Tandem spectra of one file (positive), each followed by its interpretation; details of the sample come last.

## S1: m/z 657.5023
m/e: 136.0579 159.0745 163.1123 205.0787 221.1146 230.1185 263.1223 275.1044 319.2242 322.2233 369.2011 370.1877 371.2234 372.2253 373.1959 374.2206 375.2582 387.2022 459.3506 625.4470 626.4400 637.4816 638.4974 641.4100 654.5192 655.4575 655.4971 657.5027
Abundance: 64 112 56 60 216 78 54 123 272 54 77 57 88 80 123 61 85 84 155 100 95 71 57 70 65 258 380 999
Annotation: Ion formula probably C39H70NaO6+. A better scan would help confirm this. Eluted at 559 s.

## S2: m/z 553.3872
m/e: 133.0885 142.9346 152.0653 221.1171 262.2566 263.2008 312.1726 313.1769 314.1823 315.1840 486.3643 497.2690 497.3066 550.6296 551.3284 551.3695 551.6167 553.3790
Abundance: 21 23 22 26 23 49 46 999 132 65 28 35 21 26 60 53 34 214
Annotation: Ion formula probably C30H58NaO5S+. Estimated probability 0.67. Eluted at 532 s.
Chance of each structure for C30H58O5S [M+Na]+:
  0.35 Didodecyl 3,3'-sulphinylbispropionate, CCCCCCCCCCCCOC(=O)CC[S+]([O-])CCC(=O)OCCCCCCCCCCCC
  0.65 not listed

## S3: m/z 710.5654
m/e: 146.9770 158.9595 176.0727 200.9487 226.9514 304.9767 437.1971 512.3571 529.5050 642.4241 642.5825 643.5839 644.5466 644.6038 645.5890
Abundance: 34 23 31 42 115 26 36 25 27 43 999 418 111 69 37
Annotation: Ion formula probably C43H77NNaO5+. Another ion of the same compound would help confirm this. Estimated probability 0.55. Eluted at 643 s.

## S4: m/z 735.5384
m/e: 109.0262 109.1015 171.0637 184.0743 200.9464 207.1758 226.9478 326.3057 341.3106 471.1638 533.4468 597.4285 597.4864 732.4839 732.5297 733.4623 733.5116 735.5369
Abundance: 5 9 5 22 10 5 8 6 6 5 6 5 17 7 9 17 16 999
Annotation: Ion formula probably C42H76N2O6P+. A better scan would help confirm this. Eluted at 516 s.

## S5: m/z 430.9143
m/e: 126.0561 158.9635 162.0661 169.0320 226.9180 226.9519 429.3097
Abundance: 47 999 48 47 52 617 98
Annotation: Likely salt cluster ion: C6O6F9Na4+. Estimated probability 0.95. Eluted at 543 s.

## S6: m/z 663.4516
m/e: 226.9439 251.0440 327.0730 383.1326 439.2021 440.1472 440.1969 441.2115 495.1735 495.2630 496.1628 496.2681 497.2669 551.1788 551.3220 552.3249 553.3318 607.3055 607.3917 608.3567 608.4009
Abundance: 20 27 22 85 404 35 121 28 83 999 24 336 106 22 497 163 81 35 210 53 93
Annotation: Precursor loses C4H8 to 607.3917. Likely Tris(2,4-di-tert-butylphenyl)phosphate, CC(C)(C)c1ccc(OP(=O)(Oc2ccc(C(C)(C)C)cc2C(C)(C)C)Oc2ccc(C(C)(C)C)cc2C(C)(C)C)c(C(C)(C)C)c1 (C42H63O4P, [M+H]+). Likely class: Organic phosphoric acids and derivatives. Estimated probability 0.83. Eluted at 590 s.
Chance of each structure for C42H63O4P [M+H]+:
  0.83 Tris(2,4-di-tert-butylphenyl)phosphate, CC(C)(C)c1ccc(OP(=O)(Oc2ccc(C(C)(C)C)cc2C(C)(C)C)Oc2ccc(C(C)(C)C)cc2C(C)(C)C)c(C(C)(C)C)c1
  0.17 not listed

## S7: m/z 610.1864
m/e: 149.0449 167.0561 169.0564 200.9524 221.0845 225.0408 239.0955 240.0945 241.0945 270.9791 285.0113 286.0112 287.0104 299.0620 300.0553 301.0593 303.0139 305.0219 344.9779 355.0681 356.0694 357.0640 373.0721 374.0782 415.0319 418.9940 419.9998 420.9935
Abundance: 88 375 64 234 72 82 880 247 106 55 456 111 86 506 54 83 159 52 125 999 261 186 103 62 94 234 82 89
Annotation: Reads as siloxane background ion. Estimated probability 0.95. Eluted at 585 s.

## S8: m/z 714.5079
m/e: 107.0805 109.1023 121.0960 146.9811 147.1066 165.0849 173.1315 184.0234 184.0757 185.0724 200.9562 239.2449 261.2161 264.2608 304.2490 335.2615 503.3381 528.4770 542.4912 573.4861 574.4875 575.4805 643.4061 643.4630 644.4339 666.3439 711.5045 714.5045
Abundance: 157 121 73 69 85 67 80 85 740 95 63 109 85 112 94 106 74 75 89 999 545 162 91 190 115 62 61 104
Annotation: Precursor loses C2H8NO4P to 573.4861. Ion formula probably C39H73NO8P+. Likely class: Glycerophospholipids. Estimated probability 0.80. Eluted at 536 s.

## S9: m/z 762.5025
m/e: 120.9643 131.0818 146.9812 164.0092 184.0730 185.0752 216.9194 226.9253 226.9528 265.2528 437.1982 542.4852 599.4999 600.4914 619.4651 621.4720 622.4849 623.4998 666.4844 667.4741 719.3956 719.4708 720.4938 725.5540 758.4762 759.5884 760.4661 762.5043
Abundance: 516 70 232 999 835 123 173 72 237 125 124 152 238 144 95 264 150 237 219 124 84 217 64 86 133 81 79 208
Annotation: Likely formula C41H74NO8P ([M+Na]+, ion C41H74NNaO8P+). Likely class: Glycerophospholipids. Estimated probability 0.74. Eluted at 542 s.

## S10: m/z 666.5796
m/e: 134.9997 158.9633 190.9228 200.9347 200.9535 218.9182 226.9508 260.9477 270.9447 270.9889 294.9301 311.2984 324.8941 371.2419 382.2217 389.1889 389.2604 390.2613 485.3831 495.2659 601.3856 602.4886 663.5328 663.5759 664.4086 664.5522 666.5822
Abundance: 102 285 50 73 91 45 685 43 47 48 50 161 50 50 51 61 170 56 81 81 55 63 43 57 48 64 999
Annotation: Reads as inorganic or metal-containing ion. A better scan would help confirm this. Estimated probability 0.70. Eluted at 609 s.

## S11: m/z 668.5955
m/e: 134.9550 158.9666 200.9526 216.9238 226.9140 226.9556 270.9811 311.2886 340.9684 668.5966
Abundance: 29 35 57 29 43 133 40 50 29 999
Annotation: Reads as inorganic or metal-containing ion. Estimated probability 0.80. Eluted at 638 s.

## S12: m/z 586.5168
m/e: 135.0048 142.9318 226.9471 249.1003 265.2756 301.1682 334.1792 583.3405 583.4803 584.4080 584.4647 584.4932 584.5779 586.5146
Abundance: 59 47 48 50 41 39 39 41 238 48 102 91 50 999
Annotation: Ion formula probably C38H68NO3+. A better scan would help confirm this. Eluted at 568 s.

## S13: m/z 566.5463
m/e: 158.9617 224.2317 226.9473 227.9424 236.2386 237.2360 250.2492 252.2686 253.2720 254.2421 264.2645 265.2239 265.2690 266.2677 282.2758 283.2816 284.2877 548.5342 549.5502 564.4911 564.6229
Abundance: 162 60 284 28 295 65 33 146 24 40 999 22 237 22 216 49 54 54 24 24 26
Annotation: Ion formula C36H72NO3+; adduct and structure open. Much of the strong signal is not assigned to this ion. Eluted at 596 s.

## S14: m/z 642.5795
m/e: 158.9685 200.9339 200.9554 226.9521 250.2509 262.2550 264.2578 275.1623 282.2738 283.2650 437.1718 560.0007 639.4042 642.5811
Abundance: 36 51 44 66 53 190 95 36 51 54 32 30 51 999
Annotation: Ion formula probably C42H76NO3+. Eluted at 639 s.

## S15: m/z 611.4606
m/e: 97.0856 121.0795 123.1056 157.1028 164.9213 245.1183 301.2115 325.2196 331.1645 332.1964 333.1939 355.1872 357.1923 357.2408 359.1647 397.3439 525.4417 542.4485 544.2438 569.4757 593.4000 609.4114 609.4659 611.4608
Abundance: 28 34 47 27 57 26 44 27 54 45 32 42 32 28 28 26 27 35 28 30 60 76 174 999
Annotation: Ion formula probably C37H64NaO5+. A better scan would help confirm this. Eluted at 555 s.

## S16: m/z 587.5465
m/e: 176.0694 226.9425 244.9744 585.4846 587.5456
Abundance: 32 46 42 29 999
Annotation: Reads as inorganic or metal-containing ion. A better scan would help confirm this. Estimated probability 0.78. Eluted at 637 s.

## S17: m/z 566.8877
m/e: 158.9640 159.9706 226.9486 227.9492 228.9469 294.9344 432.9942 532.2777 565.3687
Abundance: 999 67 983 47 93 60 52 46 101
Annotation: Likely salt cluster ion: C8O8F12Na5+. Estimated probability 0.86. Eluted at 627 s.

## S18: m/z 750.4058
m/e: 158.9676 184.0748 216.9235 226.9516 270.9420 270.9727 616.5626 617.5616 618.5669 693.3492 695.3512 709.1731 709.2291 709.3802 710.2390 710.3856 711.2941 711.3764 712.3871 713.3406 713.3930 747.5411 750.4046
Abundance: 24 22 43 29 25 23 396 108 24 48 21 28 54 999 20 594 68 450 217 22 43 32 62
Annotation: Candidate ion formulas, none certain: C39H60NO13+ (score 0.09, explains 62%). Eluted at 640 s.

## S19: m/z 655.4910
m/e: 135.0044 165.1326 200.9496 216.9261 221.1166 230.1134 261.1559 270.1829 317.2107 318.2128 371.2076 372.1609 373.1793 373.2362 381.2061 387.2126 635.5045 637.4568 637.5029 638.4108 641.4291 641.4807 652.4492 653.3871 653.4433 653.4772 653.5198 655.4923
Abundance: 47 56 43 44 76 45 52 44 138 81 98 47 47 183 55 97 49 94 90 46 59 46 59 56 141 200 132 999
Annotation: Ion formula probably C39H68NaO6+. Another ion of the same compound would help confirm this. Eluted at 549 s.

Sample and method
Source given for the study: animalia
MS platform: maXis
Preparation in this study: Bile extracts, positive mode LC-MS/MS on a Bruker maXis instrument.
Material: bile
Method: positive mode LC-MS/MS, maXis
Study: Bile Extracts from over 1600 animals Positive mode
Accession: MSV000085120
